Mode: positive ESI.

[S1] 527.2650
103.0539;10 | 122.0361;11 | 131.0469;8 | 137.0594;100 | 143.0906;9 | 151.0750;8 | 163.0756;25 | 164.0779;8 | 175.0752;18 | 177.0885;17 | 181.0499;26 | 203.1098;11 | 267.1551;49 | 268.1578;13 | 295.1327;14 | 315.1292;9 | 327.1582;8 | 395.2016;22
Best ion formula, uncertain: C30H39O8+. Eluted at 3.3 min.
Peak formulas, by exact mass: m/z 395.2016 C28H27O2+ | m/z 327.1582 C20H23O4+ | m/z 295.1327 C19H19O3+ | m/z 181.0499 C9H9O4+ | m/z 175.0752 C11H11O2+ | m/z 163.0756 C10H11O2+ | m/z 151.0750 C9H11O2+ | m/z 137.0594 C8H9O2+ | m/z 122.0361 C7H6O2+• | m/z 103.0539 C8H7+

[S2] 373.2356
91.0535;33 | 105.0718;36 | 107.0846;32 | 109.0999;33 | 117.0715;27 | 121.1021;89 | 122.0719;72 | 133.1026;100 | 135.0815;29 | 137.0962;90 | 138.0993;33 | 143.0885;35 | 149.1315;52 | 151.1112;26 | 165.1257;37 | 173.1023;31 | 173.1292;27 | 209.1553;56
Best ion formula, uncertain: C21H34NaO4+. Eluted at 3.3 min.

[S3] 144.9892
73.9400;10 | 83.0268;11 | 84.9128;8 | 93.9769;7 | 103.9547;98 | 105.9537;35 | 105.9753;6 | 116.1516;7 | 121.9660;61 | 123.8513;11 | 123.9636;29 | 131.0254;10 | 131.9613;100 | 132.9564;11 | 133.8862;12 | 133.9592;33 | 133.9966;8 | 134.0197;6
Likely inorganic or metal-containing ion. Eluted at 9.0 min.

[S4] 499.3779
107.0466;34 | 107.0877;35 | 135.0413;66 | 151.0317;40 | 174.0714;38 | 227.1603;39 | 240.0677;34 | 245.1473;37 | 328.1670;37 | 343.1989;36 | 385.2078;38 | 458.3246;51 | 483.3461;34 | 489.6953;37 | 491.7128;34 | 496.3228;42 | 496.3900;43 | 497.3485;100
The ion is C32H51O4+. A better scan would help confirm this. Eluted at 7.2 min.

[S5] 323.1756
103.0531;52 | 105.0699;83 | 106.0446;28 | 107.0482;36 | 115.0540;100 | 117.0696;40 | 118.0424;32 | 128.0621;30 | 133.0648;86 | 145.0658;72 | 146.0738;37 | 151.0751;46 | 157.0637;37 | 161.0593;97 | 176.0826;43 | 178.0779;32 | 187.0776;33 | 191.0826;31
Best ion formula, uncertain: C20H23N2O2+. Eluted at 5.2 min.
Peak formulas, by exact mass: m/z 178.0779 C14H10+• | m/z 176.0826 C11H12O2+• | m/z 161.0593 C10H9O2+ | m/z 151.0751 C9H11O2+ | m/z 145.0658 C10H9O+ | m/z 133.0648 C9H9O+ | m/z 128.0621 C10H8+• | m/z 117.0696 C9H9+ | m/z 115.0540 C9H7+ | m/z 107.0482 C7H7O+ | m/z 105.0699 C8H9+

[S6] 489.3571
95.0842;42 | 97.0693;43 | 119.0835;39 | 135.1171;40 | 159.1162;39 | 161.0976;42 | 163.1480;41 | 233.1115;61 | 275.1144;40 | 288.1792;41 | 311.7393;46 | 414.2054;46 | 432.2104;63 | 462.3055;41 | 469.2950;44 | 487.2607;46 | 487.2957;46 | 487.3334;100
Best ion formula, uncertain: C30H49O5+. Eluted at 5.7 min.

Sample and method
Source given for the study: LapTop
Acquired on: maXis
Study design: 47 runs from 96-well plate positions, measured on a maXis instrument.
Data set: LapTop v2
